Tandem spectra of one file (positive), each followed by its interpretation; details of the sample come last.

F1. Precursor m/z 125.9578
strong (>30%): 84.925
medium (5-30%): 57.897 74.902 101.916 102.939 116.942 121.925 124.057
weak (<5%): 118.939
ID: Reads as inorganic or metal-containing ion. (p = 0.80). RT 12.3 min.

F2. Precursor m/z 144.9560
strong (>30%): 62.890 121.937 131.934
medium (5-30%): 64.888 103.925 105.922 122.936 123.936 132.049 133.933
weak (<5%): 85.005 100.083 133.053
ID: Reads as inorganic or metal-containing ion. (p = 0.80). RT 12.2 min.

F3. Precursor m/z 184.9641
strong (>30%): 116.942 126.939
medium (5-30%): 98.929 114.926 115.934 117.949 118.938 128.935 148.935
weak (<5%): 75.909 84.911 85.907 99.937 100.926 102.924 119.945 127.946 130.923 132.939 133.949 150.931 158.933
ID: Reads as inorganic or metal-containing ion. (p = 0.80). RT 12.3 min.

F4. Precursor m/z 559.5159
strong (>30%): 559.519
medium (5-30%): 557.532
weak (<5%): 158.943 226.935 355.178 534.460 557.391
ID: Reads as inorganic or metal-containing ion. A better scan would help confirm this. (p = 0.78). RT 11.9 min.

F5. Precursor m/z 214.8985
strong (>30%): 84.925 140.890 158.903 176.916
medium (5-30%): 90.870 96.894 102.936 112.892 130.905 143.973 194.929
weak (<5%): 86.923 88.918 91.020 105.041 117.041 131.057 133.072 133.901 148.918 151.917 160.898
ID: Reads as inorganic or metal-containing ion. (p = 0.80). RT 12.4 min.

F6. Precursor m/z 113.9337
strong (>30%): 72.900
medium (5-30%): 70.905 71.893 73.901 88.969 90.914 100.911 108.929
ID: Reads as inorganic or metal-containing ion. (p = 0.80). RT 12.5 min.

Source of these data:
Source: Lobophytum sp.
Instrument: maXis
Study design: Extracts of soft corals of the genus Lobophytum collected at Sabang Island were profiled by LC-MS/MS for diterpenes (cembranoids) and analysed by molecular networking.
Material: soft coral extract
Title: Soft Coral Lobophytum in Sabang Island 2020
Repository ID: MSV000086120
